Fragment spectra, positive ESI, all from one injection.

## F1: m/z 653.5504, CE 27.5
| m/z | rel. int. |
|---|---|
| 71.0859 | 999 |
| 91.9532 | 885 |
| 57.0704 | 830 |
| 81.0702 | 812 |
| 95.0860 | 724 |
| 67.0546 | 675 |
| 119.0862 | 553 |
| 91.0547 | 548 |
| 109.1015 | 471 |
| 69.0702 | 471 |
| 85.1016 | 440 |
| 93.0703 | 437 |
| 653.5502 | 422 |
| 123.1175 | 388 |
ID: Likely formula C43H74O5 ([M+H-H2O]+, ion C43H73O4+). Class: Glycerolipids. RT = 10.4 min.
Peak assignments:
- 57.0704 C4H9+
- 67.0546 C5H7+
- 69.0702 C5H9+
- 71.0859 C5H11+
- 81.0702 C6H9+
- 85.1016 C6H13+
- 91.0547 C7H7+
- 93.0703 C7H9+
- 95.0860 C7H11+
- 109.1015 C8H13+
- 119.0862 C9H11+
- 123.1175 C9H15+
- 653.5502 C43H73O4+ precursor

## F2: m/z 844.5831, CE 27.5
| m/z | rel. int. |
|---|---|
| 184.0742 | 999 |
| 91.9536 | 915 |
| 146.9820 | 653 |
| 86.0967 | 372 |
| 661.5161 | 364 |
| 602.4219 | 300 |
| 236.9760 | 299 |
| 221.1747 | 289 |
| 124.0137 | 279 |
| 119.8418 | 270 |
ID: Best ion formula, uncertain: C47H84NNaO8P+. Class: Glycerophospholipids. This ion alone may not settle the call. RT = 10.5 min.
Peak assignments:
- 86.0967 C5H12N+
- 146.9820 C2H5NaO4P+
- 221.1747 C11H25O4+

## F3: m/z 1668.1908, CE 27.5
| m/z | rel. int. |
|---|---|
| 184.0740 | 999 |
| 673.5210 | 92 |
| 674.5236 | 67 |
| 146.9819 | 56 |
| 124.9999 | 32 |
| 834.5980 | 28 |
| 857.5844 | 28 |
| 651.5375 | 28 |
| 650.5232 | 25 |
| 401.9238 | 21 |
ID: Lipid PC 40:6 (C48H84NO8P, [2M+H]+); chains and positions are not fixed. This ion alone may not settle the call. RT = 10.5 min.
Peak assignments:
- 184.0740 C5H15NO4P+

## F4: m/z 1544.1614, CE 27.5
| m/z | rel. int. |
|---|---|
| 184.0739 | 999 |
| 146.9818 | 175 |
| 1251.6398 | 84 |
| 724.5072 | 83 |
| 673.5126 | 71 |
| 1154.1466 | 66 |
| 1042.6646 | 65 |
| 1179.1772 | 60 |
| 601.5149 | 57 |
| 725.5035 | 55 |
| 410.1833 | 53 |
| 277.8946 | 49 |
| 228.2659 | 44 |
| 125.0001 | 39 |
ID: Best ion formula, uncertain: C86H165N2O16P2+. RT = 10.5 min.
Peak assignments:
- 184.0739 C5H15NO4P+

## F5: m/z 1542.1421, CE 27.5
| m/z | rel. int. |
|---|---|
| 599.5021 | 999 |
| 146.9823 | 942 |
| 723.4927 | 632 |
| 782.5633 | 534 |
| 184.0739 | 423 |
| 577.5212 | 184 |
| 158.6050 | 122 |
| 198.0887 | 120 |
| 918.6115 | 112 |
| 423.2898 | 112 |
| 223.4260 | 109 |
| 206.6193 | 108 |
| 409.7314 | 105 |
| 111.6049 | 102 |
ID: Composition C84H164N2NaO16P2+; not identified further. This ion alone may not settle the call. Some main peaks are unassigned, so the spectrum may be mixed. RT = 10.5 min

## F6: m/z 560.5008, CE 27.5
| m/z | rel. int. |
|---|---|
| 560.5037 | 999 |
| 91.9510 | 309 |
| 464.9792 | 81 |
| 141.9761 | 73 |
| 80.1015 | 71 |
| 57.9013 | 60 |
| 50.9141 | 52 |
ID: Likely inorganic or metal-containing ion. RT = 10.5 min

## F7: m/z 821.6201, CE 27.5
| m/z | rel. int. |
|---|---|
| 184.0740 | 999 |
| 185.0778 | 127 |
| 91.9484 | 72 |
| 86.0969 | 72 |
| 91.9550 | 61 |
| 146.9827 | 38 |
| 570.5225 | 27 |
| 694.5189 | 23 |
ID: Probably PC O-40:6, C48H86NO7P, as [M+H]+. What was isolated is the M+1 isotope of that ion. RT = 10.6 min

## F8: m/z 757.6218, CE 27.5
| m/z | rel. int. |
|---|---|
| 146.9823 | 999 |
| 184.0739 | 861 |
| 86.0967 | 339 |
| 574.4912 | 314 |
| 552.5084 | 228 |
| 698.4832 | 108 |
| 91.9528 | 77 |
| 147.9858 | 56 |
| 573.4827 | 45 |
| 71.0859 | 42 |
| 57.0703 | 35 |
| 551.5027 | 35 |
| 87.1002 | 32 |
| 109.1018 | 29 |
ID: Composition C43H86N2O6P+; not identified further. Class: Sphingolipids. The spectrum may be mixed. RT = 10.6 min.
Peak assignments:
- 71.0859 C5H11+
- 86.0967 C5H12N+
- 184.0739 C5H15NO4P+

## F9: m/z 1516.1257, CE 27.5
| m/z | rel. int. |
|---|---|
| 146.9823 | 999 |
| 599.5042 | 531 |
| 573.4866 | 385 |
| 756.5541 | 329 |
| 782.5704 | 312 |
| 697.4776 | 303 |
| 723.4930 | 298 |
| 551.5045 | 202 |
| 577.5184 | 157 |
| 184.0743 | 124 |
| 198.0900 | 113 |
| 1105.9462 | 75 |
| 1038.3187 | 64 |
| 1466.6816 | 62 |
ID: Best ion formula, uncertain: C84H161N2O16P2+. This ion alone may not settle the call. Some main peaks are unassigned, so the spectrum may be mixed. RT = 10.6 min

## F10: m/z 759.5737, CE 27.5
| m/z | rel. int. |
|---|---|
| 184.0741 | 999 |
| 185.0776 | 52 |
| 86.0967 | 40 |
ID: Lipid PC 34:2 (C42H80NO8P, [M+H]+); chains and positions are not fixed. What was isolated is the M+1 isotope of that ion. RT = 10.6 min

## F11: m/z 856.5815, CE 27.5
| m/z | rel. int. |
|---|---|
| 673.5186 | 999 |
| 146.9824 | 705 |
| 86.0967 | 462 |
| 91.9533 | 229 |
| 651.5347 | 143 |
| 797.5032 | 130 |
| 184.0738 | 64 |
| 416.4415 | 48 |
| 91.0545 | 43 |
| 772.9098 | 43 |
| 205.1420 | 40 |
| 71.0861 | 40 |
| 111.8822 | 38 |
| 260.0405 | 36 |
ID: Likely formula C48H84NO8P ([M+Na]+, ion C48H84NNaO8P+). Class: Glycerophospholipids. RT = 10.6 min.
Peak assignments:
- 71.0861 C5H11+
- 86.0967 C5H12N+
- 91.0545 C7H7+
- 146.9824 C2H5NaO4P+

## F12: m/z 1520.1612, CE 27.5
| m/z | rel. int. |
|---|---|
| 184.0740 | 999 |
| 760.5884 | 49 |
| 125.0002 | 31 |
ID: Probably PC 34:1, C42H82NO8P, as [2M+H]+. This ion alone may not settle the call. RT = 10.6 min.
Peak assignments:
- 184.0740 C5H15NO4P+

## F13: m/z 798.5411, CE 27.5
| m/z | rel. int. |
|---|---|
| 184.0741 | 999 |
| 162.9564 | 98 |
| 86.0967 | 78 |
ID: Likely formula C42H82NO8P ([M+K]+, ion C42H82KNO8P+). Class: Glycerophospholipids. The spectrum may be mixed. RT = 10.7 min.
Peak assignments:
- 86.0967 C5H12N+
- 162.9564 C2H5KO4P+

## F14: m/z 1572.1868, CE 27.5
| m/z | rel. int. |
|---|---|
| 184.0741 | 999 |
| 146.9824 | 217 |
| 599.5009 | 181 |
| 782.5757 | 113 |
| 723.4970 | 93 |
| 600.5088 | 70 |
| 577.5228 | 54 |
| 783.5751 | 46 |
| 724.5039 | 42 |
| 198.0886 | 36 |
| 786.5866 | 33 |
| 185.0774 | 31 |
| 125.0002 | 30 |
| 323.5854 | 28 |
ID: A weak lead: PC 36:2, C44H84NO8P, [2M+H]+. This ion alone may not settle the call. RT = 10.7 min.
Peak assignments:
- 184.0741 C5H15NO4P+

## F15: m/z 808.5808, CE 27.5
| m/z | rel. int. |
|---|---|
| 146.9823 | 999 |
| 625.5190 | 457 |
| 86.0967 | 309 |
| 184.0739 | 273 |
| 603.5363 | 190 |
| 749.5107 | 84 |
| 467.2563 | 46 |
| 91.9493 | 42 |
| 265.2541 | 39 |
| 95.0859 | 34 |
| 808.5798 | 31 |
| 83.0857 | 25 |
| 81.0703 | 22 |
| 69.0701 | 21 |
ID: Best ion formula, uncertain: C44H84NNaO8P+. Class: Glycerophospholipids. RT = 10.8 min.
Peak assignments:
- 86.0967 C5H12N+
- 146.9823 C2H5NaO4P+
- 467.2563 C23H41NaO6P+
- 749.5107 C41H75NaO8P+ loss of C3H9N
- 808.5798 C44H84NNaO8P+ precursor

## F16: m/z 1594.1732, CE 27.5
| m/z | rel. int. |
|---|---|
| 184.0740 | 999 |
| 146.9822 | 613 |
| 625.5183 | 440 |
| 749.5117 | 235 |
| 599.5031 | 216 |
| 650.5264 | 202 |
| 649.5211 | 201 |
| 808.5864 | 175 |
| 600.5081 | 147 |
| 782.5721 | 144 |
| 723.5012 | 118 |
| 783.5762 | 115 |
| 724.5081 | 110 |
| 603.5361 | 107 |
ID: Best ion formula, uncertain: C88H168N2NaO16P2+. This ion alone may not settle the call. Some main peaks are unassigned, so the spectrum may be mixed. RT = 10.8 min

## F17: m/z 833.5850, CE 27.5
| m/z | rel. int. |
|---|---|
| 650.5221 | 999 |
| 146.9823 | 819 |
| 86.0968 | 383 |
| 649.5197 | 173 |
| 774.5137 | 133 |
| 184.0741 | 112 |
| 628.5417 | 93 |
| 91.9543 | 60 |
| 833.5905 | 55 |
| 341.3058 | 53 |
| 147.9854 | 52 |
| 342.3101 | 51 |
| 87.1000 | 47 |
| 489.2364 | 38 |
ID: Probably PC 38:4, C46H84NO8P, as [M+Na]+. What was isolated is the M+1 isotope of that ion. RT = 10.8 min

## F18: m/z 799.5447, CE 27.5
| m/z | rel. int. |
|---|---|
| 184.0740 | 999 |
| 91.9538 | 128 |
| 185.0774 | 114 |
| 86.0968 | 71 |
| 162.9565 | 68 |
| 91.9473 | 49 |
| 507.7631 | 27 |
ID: A weak lead: PC O-34:2;O, C42H82NO8P, [M+K]+. What was isolated is the M+1 isotope of that ion. The spectrum may be mixed. RT = 10.8 min

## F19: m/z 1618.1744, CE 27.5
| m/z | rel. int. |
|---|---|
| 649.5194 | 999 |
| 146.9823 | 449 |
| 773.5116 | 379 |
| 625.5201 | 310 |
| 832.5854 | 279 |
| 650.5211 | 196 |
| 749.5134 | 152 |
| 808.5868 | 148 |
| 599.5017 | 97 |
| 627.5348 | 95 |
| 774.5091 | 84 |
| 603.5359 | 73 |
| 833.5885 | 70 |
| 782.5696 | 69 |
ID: Composition C90H168N2NaO16P2+; not identified further. This ion alone may not settle the call. Some main peaks are unassigned, so the spectrum may be mixed. RT = 10.8 min

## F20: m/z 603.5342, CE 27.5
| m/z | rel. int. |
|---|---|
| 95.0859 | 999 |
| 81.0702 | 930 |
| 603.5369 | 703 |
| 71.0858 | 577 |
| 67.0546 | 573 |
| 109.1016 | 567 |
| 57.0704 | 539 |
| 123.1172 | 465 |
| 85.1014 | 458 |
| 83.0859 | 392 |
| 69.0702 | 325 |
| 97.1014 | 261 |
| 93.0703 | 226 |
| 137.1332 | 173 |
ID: Likely formula C39H72O5 ([M+H-H2O]+, ion C39H71O4+). Class: Glycerolipids. RT = 10.8 min.
Peak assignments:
- 57.0704 C4H9+
- 67.0546 C5H7+
- 69.0702 C5H9+
- 71.0858 C5H11+
- 81.0702 C6H9+
- 83.0859 C6H11+
- 85.1014 C6H13+
- 93.0703 C7H9+
- 95.0859 C7H11+
- 97.1014 C7H13+
- 109.1016 C8H13+
- 123.1172 C9H15+
- 137.1332 C10H17+
- 603.5369 C39H71O4+ precursor

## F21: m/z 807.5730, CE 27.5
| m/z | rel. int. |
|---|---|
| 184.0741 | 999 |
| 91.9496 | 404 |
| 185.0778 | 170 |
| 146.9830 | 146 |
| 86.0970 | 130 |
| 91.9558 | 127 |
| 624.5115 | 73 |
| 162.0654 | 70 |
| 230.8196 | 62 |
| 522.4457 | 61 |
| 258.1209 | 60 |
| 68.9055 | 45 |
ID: Probably PC 38:6, C46H80NO8P, as [M+H]+. What was isolated is the M+1 isotope of that ion. RT = 10.8 min

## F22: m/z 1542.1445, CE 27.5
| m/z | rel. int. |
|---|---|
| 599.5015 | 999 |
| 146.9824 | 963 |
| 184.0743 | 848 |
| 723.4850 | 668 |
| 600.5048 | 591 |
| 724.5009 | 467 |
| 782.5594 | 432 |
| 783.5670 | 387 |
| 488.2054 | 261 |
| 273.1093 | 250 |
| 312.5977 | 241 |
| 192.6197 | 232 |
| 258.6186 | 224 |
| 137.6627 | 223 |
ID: Composition C84H164N2NaO16P2+; not identified further. This ion alone may not settle the call. Some main peaks are unassigned, so the spectrum may be mixed. RT = 10.9 min

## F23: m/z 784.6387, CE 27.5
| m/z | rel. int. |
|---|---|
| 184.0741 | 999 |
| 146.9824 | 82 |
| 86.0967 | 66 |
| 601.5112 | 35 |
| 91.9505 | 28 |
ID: Probably SM 40:3;O2, C45H87N2O6P, as [M+H]+. What was isolated is the M+1 isotope of that ion. The spectrum may be mixed. RT = 10.9 min

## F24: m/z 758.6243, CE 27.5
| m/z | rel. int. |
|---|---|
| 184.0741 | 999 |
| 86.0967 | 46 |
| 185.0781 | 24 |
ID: Lipid SM 38:2;O2 (C43H85N2O6P, [M+H]+); chains and positions are not fixed. What was isolated is the M+1 isotope of that ion. The spectrum may be mixed. RT = 10.9 min

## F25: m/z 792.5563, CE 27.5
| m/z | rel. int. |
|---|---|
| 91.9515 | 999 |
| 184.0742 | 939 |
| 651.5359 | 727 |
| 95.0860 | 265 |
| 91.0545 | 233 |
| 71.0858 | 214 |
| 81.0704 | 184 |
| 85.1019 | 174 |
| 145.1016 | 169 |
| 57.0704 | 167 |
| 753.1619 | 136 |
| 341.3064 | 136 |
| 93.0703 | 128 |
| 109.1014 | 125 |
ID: Best ion formula, uncertain: C45H79NO8P+. Class: Glycerophospholipids. This scan alone may not settle the call. RT = 10.9 min.
Peak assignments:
- 57.0704 C4H9+
- 71.0858 C5H11+
- 81.0704 C6H9+
- 85.1019 C6H13+
- 91.0545 C7H7+
- 93.0703 C7H9+
- 95.0860 C7H11+
- 109.1014 C8H13+
- 145.1016 C11H13+
- 184.0742 C5H15NO4P+
- 341.3064 C21H41O3+
- 651.5359 C43H71O4+

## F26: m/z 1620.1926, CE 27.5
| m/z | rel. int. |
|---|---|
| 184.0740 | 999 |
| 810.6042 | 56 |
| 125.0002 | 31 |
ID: Lipid PC 38:4 (C46H84NO8P, [2M+H]+); chains and positions are not fixed. This ion alone may not settle the call. RT = 10.9 min.
Peak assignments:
- 184.0740 C5H15NO4P+

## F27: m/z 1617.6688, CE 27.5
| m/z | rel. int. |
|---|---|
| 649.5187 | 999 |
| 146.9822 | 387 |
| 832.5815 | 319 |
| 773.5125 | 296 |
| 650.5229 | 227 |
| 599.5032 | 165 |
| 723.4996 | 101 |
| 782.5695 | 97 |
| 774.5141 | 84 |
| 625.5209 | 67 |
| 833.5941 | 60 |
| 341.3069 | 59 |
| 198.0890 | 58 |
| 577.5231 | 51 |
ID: Likely multiply charged ion. This ion alone may not settle the call. RT = 10.9 min

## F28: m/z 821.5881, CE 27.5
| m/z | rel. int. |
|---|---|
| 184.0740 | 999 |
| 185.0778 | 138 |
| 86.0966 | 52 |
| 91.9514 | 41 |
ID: Best ion formula, uncertain: C47H83NO8P+. The spectrum may be mixed. RT = 10.9 min

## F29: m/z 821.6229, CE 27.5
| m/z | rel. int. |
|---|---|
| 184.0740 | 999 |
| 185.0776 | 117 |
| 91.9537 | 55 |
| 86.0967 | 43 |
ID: Probably PC O-40:6, C48H86NO7P, as [M+H]+. What was isolated is the M+1 isotope of that ion. The spectrum may be mixed. RT = 10.9 min

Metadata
Instrument: Thermo Q Exactive Orbitrap
Study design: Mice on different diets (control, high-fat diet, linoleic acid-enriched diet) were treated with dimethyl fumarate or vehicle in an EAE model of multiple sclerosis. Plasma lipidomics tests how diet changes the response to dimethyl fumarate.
Run type: pooled QC
Sample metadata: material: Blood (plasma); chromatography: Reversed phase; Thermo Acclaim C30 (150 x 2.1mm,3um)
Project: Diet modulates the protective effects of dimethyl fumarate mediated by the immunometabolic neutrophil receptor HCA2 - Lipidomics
